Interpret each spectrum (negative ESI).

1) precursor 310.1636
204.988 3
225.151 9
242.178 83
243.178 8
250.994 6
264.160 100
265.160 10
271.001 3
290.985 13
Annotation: The ion is C14H25NNaO5-. This ion alone may not settle the call. Observed at 771 s. CE 30.

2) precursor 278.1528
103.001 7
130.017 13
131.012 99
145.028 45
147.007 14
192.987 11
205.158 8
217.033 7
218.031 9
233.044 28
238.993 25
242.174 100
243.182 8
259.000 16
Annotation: The ion is C13H25ClNO3-. This ion alone may not settle the call. Observed at 772 s. CE 30.

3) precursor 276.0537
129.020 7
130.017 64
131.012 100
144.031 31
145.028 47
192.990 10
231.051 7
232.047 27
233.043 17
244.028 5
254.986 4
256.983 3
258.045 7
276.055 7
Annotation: Formula candidates: C13H11ClN3O2- (49% of fragment height). Observed at 773 s. CE 30.

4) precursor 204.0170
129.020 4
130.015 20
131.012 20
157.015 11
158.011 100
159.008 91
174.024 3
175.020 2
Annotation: Mass differences fit CH2O2 to 158.011, C2H2O3 to 130.015. Observed at 773 s. CE 30.

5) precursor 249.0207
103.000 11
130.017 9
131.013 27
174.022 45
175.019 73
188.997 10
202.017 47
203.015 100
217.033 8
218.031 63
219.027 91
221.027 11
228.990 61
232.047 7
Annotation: Mass differences fit CH2O2 to 203.015, C2H4O2 to 188.997, C2H2O3 to 175.019. Observed at 774 s. CE 30.

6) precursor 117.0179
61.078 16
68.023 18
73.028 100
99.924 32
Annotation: Likely inorganic or metal-containing ion. A better scan would help confirm this. Observed at 775 s. CE 30.

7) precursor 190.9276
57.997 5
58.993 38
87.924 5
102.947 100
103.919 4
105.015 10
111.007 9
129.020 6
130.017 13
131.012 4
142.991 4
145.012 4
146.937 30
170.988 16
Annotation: Likely inorganic or metal-containing ion. Observed at 776 s. CE 30.

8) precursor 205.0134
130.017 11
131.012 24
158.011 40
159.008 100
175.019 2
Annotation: Best ion formula, uncertain: C10H5O5-. This ion alone may not settle the call. Observed at 779 s. CE 30.

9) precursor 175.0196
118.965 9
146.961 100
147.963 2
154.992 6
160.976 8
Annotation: Likely inorganic or metal-containing ion. Observed at 780 s. CE 30.

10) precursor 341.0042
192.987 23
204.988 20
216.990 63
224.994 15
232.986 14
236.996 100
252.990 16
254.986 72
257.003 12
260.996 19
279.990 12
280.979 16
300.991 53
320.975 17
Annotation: Likely metal adduct ion. Observed at 786 s. CE 30.

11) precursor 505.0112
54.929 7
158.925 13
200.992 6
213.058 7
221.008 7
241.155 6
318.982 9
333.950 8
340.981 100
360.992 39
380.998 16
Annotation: Likely inorganic or metal-containing ion. A better scan would help confirm this. Observed at 786 s. CE 30.

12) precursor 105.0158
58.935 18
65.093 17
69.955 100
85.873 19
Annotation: Likely inorganic or metal-containing ion. Observed at 788 s. CE 30.

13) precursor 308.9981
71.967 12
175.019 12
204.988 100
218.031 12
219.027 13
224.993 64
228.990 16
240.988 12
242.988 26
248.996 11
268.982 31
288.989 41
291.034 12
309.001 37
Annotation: Mass differences fit HF to 288.989. Observed at 788 s. CE 30.

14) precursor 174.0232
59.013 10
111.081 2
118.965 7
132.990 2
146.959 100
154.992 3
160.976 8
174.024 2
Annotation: Likely inorganic or metal-containing ion. Observed at 789 s. CE 30.

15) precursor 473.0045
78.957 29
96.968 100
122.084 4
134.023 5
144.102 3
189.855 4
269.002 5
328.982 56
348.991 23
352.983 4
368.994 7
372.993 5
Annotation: Likely inorganic or metal-containing ion. Observed at 791 s. CE 30.

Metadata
Organism or sample type: Homo sapiens
MS platform: Agilent 6545 QTOF
Sample metadata: material: breast cancer cells; strain: MDA-MB-231; genotype: control (empty vector); extract: 80% methanol; chromatography: Reversed phase; Agilent InfityLab Poroshell 120 SB-C18 (100 x 2.1mm, 2.7um)
Project: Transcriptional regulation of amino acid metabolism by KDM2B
